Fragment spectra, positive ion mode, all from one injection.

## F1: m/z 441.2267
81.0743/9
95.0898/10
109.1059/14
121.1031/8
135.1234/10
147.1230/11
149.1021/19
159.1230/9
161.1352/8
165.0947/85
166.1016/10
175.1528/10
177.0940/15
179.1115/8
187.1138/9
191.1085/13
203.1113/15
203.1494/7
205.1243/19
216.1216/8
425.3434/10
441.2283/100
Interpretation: Ion formula probably C24H34NaO6+. This scan alone may not settle the call. RT = 412 s

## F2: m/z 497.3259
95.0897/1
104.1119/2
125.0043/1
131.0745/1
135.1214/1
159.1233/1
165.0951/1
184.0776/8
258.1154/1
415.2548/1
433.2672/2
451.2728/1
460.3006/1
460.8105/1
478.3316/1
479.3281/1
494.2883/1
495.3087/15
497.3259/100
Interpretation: Ion formula probably C29H46NaO5+. This scan alone may not settle the call. RT = 414 s

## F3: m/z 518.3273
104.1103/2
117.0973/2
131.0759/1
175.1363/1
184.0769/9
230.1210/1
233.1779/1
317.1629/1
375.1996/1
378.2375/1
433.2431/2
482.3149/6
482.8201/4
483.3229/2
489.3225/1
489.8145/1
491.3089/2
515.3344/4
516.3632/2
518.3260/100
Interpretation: Tentatively the lipid LPC 18:3 (C26H48NO7P, [M+H]+). RT = 417 s

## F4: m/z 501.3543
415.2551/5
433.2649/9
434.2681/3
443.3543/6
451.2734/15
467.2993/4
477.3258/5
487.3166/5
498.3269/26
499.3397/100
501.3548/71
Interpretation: Ion formula probably C29H50NaO5+. RT = 423 s

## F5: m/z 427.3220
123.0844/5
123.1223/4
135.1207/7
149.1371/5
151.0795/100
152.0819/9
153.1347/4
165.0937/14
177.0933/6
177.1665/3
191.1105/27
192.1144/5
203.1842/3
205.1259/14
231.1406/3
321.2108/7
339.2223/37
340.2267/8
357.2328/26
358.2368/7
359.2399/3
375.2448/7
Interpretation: Likely formula C28H42O3 ([M+H]+, ion C28H43O3+). Some main peaks are unassigned, so the spectrum may be mixed. RT = 427 s

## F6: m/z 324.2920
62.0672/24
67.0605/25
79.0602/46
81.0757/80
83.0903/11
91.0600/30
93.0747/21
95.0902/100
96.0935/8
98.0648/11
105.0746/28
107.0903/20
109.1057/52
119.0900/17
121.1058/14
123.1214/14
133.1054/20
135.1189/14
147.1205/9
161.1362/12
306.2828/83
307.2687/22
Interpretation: Ion formula probably C20H38NO2+. This scan alone may not settle the call. Some main peaks are unassigned, so the spectrum may be mixed. RT = 430 s

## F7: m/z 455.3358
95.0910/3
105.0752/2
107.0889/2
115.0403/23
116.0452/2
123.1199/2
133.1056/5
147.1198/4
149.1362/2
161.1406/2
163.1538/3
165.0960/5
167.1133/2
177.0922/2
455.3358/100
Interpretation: Ion formula probably C24H48NaO6+. This scan alone may not settle the call. RT = 432 s

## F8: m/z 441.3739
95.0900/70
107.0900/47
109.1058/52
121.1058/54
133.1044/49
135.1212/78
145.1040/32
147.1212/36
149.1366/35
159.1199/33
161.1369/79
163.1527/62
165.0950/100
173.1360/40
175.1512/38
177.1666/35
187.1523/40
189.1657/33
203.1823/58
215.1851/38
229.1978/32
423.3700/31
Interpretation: Composition C30H49O2+; not identified further. This scan alone may not settle the call. Some main peaks are unassigned, so the spectrum may be mixed. RT = 450 s

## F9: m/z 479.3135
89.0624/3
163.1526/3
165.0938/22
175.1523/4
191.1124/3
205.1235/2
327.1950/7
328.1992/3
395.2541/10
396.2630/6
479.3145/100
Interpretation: Likely formula C29H44O4 ([M+Na]+, ion C29H44NaO4+). RT = 451 s.
Candidates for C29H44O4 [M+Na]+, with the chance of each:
  CC(C)=CC(O)C(O)C(C)=CCCC(C)=CCCC1(C)CCc2c(C)c(O)c(C)c(C)c2O1 (in silico) 0.08
  CC(=CCCC(C)=CCCC1(C)CCc2c(C)c(O)c(C)c(C)c2O1)CCC=C(CO)CO 0.04
  other 0.88
Peak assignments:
  479.3145 C29H44NaO4+ (precursor)
  395.2541 C24H36NaO3+ (C5H8O lost)
  165.0938 C10H13O2+

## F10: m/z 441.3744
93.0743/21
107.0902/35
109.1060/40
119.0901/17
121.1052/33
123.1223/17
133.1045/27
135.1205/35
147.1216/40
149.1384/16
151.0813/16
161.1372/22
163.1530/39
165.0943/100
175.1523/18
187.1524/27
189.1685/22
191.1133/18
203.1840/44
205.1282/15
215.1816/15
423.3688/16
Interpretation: Ion formula probably C30H49O2+. Some main peaks are unassigned, so the spectrum may be mixed. RT = 453 s

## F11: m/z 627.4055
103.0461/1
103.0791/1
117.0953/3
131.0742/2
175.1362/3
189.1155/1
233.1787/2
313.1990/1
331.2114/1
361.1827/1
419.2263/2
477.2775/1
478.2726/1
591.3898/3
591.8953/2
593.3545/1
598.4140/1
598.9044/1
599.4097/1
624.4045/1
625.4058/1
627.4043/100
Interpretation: Losses from the precursor: CO to 599.4097, 2 H2O to 591.3898. RT = 458 s

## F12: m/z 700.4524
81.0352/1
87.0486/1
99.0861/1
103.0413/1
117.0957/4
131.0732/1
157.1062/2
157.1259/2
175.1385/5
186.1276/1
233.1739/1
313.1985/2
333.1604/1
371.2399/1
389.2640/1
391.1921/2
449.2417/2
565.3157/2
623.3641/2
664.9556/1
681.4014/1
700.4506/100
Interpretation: No confident match or formula. RT = 470 s

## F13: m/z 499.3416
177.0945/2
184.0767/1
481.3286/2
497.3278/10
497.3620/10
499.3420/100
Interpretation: Likely formula C29H48O5 ([M+Na]+, ion C29H48NaO5+). RT = 483 s

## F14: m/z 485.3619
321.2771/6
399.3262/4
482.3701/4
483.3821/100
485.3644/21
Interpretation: Composition C29H50NaO4+; not identified further. Another ion of the same compound would help confirm this. Some main peaks are unassigned, so the spectrum may be mixed. RT = 484 s

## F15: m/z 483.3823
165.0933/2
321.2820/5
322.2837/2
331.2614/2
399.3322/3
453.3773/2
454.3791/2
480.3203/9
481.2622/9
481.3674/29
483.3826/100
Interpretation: Ion formula probably C30H52NaO3+. This scan alone may not settle the call. RT = 484 s

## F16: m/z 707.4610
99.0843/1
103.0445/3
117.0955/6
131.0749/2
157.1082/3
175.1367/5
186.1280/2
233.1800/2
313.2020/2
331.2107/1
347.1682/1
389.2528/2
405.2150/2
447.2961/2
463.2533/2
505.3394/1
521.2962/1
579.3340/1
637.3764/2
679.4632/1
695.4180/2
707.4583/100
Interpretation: Ion formula probably C34H68NaO13+. This scan alone may not settle the call. RT = 484 s

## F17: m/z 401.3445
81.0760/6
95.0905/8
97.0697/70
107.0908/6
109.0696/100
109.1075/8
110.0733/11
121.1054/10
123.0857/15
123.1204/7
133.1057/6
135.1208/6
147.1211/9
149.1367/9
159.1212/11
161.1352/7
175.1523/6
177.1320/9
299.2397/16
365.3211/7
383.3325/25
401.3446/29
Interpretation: Likely formula C27H44O2 ([M+H]+, ion C27H45O2+). Some main peaks are unassigned, so the spectrum may be mixed. RT = 489 s

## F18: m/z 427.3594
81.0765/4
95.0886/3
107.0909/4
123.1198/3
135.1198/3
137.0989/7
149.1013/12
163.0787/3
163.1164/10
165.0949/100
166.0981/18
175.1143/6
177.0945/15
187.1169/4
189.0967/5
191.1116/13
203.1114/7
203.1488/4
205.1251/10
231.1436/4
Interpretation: Ion formula probably C29H47O2+. This scan alone may not settle the call. Some main peaks are unassigned, so the spectrum may be mixed. RT = 494 s

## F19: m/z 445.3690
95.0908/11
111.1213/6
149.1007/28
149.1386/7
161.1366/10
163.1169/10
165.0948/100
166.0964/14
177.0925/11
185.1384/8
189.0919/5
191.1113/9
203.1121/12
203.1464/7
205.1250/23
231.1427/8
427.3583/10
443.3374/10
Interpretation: Ion formula probably C29H49O3+. This scan alone may not settle the call. Some main peaks are unassigned, so the spectrum may be mixed. RT = 494 s

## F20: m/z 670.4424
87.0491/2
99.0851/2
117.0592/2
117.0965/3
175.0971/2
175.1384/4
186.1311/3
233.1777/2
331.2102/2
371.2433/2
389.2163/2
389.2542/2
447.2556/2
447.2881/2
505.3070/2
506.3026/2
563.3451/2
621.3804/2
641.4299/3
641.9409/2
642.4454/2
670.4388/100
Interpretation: Losses from the precursor: CO to 642.4454. RT = 501 s

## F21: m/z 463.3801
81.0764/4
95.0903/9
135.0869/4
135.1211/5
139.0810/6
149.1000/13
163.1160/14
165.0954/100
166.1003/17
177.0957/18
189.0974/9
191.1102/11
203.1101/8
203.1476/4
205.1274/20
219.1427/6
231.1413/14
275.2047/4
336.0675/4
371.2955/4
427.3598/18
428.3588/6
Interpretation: Ion formula probably C29H51O4+. Another ion of the same compound would help confirm this. Some main peaks are unassigned, so the spectrum may be mixed. RT = 502 s

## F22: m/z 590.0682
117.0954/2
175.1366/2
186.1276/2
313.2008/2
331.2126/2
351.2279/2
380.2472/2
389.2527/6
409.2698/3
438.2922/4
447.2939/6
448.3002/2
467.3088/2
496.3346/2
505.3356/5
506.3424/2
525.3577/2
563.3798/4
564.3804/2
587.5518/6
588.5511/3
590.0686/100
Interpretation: Likely inorganic or metal-containing ion. This scan alone may not settle the call. RT = 601 s

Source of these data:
Organism or sample type: Mus musculus
Instrument: impact
Method: LC-MS C18 positive ESI, maXis Impact
Extract: 50% methanol
Time: day 3 post-infection
Material: feces
Health: healthy
Infection phase: post
Latitude and longitude as deposited: 32.84 N, 117.26 W
Treatment: uninfected control
